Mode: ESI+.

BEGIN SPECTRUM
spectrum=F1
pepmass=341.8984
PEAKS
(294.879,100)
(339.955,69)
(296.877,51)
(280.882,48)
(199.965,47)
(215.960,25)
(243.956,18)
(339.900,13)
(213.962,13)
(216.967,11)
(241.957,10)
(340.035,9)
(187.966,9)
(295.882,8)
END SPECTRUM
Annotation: Likely inorganic or metal-containing ion. Observed at 260 s.

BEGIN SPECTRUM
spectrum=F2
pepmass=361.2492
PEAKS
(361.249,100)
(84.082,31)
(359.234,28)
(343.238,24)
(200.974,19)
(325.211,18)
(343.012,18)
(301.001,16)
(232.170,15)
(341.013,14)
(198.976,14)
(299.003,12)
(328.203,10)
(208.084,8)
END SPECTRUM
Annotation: Tentative composition C21H33N2O3+. Observed at 401 s.

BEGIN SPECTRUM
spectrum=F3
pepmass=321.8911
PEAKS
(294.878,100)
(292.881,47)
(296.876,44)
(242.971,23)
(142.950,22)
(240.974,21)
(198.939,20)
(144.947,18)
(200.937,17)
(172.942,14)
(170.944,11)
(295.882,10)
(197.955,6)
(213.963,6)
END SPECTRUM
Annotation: Likely inorganic or metal-containing ion. Observed at 224 s.

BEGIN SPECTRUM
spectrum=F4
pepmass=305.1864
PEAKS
(305.186,100) "precursor"
(288.160,8) "C17H22NO3+ (NH3 lost)"
(121.101,6) "C9H13+"
(194.082,4) "C10H12NO3+"
(148.075,4) "C9H10NO+"
(93.070,4) "C7H9+"
(185.133,3) "C14H17+"
(157.098,3)
(231.138,3) "C15H19O2+ (C2H6N2O lost)"
(105.071,3) "C8H9+"
(123.056,3) "C6H7N2O+"
(137.061,2)
(139.088,2)
END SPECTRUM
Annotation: Tentative composition C17H25N2O3+. Observed at 379 s.

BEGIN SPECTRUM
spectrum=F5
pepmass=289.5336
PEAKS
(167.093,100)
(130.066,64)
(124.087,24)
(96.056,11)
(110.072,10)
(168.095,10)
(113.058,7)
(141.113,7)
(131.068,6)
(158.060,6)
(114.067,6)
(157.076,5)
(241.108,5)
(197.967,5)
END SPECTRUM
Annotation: No formula scored well. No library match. Observed at 308 s.

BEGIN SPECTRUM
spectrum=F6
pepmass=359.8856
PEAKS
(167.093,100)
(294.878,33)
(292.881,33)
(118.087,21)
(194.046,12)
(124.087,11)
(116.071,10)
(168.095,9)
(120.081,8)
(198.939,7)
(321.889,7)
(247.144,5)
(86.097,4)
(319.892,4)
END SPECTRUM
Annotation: Fragments with one fitting formula: 124.087 C6H10N3+, 118.087 C5H12NO2+, 116.071 C5H10NO2+. No formula scored well. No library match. Observed at 282 s.

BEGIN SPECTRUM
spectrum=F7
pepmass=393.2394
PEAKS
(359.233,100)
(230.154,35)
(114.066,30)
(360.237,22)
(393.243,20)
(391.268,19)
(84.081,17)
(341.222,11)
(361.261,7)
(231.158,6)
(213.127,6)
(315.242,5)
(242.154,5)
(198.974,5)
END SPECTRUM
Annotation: Fragments with one fitting formula: 114.066 C4H8N3O+, 84.081 C5H10N+. Possible markers: 84.081 (lysine or pipecolate immonium). Candidate ion formulas, none certain: C21H33N2O5+ (51% of fragment height). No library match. Observed at 400 s.

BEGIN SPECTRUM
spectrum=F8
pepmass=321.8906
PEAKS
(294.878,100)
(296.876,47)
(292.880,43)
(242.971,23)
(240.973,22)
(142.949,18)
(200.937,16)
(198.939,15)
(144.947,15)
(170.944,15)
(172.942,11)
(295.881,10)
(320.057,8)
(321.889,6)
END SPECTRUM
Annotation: Likely inorganic or metal-containing ion. Observed at 256 s.

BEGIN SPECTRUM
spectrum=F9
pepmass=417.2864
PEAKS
(417.286,100) "precursor"
(330.207,27) "C20H28NO3+ (C3H9N3 lost)"
(329.222,15) "C20H29N2O2+ (C3H8N2O lost)"
(232.169,13) "C15H22NO+"
(415.271,11)
(194.081,8) "C10H12NO3+"
(286.217,8) "C19H28NO+"
(284.201,6) "C19H26NO+"
(311.211,6) "C20H27N2O+"
(135.117,6) "C10H15+"
(331.210,5)
(244.169,4) "C16H22NO+"
(70.066,4) "C4H8N+"
(327.206,3) "C20H27N2O2+ (C3H10N2O lost)"
END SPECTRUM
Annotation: Tentative composition C23H37N4O3+. Observed at 415 s.

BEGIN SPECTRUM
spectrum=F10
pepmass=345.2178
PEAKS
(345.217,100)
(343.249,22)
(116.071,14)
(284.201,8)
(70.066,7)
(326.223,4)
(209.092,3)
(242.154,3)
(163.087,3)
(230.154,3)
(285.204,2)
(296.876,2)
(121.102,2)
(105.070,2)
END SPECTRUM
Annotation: Fragments with one fitting formula: 116.071 C5H10NO2+, 105.070 C8H9+, 70.066 C4H8N+. Possible markers: 70.066 (proline immonium). No formula scored well. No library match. Observed at 412 s.

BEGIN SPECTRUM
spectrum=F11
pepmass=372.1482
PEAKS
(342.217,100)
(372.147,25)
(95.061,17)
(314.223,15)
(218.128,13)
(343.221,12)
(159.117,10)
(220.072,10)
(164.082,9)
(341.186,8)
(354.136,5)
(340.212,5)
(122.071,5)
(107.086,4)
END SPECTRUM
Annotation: Fragments with one fitting formula: 159.117 C12H15+, 95.061 C5H7N2+. No formula scored well. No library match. Observed at 352 s.

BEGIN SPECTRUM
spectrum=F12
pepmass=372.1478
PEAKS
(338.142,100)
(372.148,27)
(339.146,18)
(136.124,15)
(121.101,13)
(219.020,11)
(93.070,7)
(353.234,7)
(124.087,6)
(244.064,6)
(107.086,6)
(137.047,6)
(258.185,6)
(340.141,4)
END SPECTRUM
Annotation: Fragments with one fitting formula: 124.087 C6H10N3+, 121.101 C9H13+, 107.086 C8H11+, 93.070 C7H9+. Candidate ion formulas, none certain: C20H23ClN3O2+ (77% of fragment height); C17H26NO6S+ (72% of fragment height). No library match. Observed at 414 s.

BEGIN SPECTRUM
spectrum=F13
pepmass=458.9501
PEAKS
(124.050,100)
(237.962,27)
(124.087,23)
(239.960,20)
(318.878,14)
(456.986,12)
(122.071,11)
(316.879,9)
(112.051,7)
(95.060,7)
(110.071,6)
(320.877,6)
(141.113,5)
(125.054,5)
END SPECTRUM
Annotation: Fragments with one fitting formula: 141.113 C6H13N4+, 124.087 C6H10N3+, 124.050 C5H6N3O+, 122.071 C6H8N3+, 112.051 C4H6N3O+, 110.071 C5H8N3+, 95.060 C5H7N2+. No formula scored well. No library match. Observed at 406 s.

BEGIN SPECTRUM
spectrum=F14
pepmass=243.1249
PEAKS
(114.067,100) "C4H8N3O+"
(243.124,50) "precursor"
(130.065,27) "C9H8N+"
(115.069,4)
(131.069,2)
(132.081,2)
(159.092,2)
(219.988,2)
END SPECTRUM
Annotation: Tentative composition C13H15N4O+. Observed at 259 s.

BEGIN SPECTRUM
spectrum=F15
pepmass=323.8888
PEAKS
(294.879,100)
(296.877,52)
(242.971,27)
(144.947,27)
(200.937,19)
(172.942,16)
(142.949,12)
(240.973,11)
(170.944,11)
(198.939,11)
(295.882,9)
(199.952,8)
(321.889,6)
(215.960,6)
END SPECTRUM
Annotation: Likely inorganic or metal-containing ion. Observed at 242 s.

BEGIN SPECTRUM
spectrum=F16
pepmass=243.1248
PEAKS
(114.067,100) "C4H8N3O+"
(243.124,56) "precursor"
(130.066,26) "C9H8N+"
END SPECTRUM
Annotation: Tentative composition C13H15N4O+. Observed at 155 s.

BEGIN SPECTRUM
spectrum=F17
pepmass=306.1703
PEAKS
(306.170,100) "precursor"
(288.159,58) "C17H22NO3+ (H2O lost)"
(304.246,50)
(135.117,30) "C10H15+"
(287.219,23)
(124.040,17) "C6H6NO2+"
(260.165,13) "C16H22NO2+ (CH2O2 lost)"
(304.191,12)
(150.091,11) "C9H12NO+"
(245.172,11)
(168.066,10) "C8H10NO3+"
(107.085,10) "C8H11+"
(93.070,10) "C7H9+"
(289.163,9)
END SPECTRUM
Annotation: C17H24NO4+; most likely C17H23NO4 as [M+H]+. No structure assigned. Observed at 414 s.
Chance of each structure for C17H23NO4 [M+H]+: 0.21 CC1=CC2CC3(O)C(=CC(=O)N3CC(=O)O)C(C)(C)C2CC1 | 0.79 none of these

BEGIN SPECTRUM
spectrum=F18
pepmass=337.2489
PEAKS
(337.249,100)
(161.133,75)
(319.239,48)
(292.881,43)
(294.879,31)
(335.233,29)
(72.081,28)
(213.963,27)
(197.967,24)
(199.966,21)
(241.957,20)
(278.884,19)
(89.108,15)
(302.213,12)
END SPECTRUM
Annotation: Tentative composition C19H33N2O3+. Observed at 391 s.

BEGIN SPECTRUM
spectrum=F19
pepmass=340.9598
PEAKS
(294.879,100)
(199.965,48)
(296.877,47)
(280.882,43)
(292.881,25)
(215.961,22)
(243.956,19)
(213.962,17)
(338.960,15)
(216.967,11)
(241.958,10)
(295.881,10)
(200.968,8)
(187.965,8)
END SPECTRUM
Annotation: Likely inorganic or metal-containing ion. Observed at 262 s.

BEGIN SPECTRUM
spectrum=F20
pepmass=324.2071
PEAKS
(324.207,100) "precursor"
(308.212,34)
(95.061,26) "C5H7N2+"
(230.154,16) "C15H20NO+ (C5H6N2 lost)"
(213.127,8) "C15H17O+"
(147.117,5) "C11H15+"
(185.132,4) "C14H17+"
(216.113,4) "C12H14N3O+"
(112.087,4) "C5H10N3+"
(107.086,3) "C8H11+"
(105.070,3) "C8H9+"
(135.117,3) "C10H15+"
(214.131,3)
(244.169,3) "C16H22NO+ (C4H4N2 lost)"
END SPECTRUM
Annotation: Tentative composition C20H26N3O+. Observed at 408 s.

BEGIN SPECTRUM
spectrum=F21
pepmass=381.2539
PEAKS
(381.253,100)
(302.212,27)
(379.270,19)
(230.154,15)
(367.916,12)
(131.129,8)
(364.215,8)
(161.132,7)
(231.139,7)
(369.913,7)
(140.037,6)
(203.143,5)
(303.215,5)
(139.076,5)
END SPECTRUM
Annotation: Fragments with one fitting formula: 161.132 C12H17+, 139.076 C8H11O2+, 131.129 C5H15N4+. No formula scored well. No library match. Observed at 406 s.

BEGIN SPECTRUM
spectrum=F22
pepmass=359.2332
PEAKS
(359.232,100) "precursor"
(130.086,15) "C6H12NO2+"
(343.248,4)
(70.066,4) "C4H8N+"
(284.201,3) "C19H26NO+ (C2H5NO2 lost)"
(324.206,3)
(230.154,3) "C15H20NO+"
(84.081,3) "C5H10N+"
(223.108,2) "C11H15N2O3+"
(326.222,2)
(299.212,2) "C19H27N2O+ (C2H4O2 lost)"
(138.066,1)
(163.086,1) "C9H11N2O+"
(242.154,1) "C16H20NO+"
END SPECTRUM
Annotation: C21H31N2O3+; most likely C21H30N2O3 as [M+H]+. No structure assigned. Observed at 416 s.

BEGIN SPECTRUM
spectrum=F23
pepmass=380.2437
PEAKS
(128.071,100) "C6H10NO2+"
(380.243,68) "precursor"
(100.076,35) "C5H10NO+"
(361.261,28)
(349.249,26)
(360.237,12)
(326.223,12)
(284.202,9) "C19H26NO+ (C2H8O4 lost)"
(129.074,8)
(367.916,7)
(332.222,7) "C20H30NO3+ (CH4O2 lost)"
(343.249,6)
(230.154,6) "C15H20NO+"
(362.263,6)
END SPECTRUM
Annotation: Tentative composition C21H34NO5+. Observed at 393 s.

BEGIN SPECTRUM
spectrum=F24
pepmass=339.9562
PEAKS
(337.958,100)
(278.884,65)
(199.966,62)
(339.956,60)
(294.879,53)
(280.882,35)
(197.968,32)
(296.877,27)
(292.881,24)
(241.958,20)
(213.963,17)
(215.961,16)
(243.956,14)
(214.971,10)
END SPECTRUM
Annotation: Likely inorganic or metal-containing ion. Observed at 270 s.

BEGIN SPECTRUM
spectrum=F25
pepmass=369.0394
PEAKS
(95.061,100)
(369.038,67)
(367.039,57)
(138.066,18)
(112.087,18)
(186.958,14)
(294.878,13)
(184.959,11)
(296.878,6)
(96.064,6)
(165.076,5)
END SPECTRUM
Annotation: Fragments with one fitting formula: 138.066 C6H8N3O+, 112.087 C5H10N3+, 95.061 C5H7N2+. No formula scored well. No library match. Observed at 240 s.

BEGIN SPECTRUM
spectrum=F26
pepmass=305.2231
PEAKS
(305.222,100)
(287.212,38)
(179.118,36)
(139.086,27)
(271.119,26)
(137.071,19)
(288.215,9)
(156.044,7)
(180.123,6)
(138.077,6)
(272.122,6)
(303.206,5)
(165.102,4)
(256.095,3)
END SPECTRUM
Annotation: Precursor loses H2O to 287.212. Candidate ion formulas, none certain: C18H29N2O2+ (64% of fragment height). The first would be C18H28N2O2 as [M+H]+. If C18H29N2O2+: assigned ions: 287.212 C18H27N2O+, 179.118 C10H15N2O+, 165.102 C9H13N2O+, 156.044 C10H6NO+, 139.086 C7H11N2O+, 137.071 C7H9N2O+. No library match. Observed at 337 s.

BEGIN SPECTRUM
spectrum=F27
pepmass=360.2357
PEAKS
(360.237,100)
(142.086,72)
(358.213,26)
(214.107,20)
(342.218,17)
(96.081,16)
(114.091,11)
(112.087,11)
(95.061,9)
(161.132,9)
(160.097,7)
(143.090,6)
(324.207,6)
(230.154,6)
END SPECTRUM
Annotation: Fragments with one fitting formula: 160.097 C7H14NO3+, 142.086 C7H12NO2+, 114.091 C6H12NO+, 112.087 C5H10N3+, 96.081 C6H10N+. No formula scored well. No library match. Observed at 387 s.

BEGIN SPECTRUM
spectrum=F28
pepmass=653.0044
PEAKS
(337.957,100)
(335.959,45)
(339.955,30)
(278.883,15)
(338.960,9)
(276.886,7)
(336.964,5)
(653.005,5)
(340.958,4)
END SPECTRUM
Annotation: Likely inorganic or metal-containing ion. Observed at 174 s.

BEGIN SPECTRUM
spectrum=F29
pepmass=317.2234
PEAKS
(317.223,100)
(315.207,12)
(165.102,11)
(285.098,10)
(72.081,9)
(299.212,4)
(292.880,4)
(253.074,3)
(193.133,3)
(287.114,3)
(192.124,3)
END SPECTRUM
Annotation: Tentative composition C19H29N2O2+. Observed at 312 s.

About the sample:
Source: Verongula (sponge)
Study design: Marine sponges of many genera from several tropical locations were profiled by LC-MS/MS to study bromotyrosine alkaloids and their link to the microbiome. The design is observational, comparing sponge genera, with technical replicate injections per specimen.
Extract: dichloromethane-methanol (1:1)
Method: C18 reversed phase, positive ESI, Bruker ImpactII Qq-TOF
Material: frozen sponge tissue
Data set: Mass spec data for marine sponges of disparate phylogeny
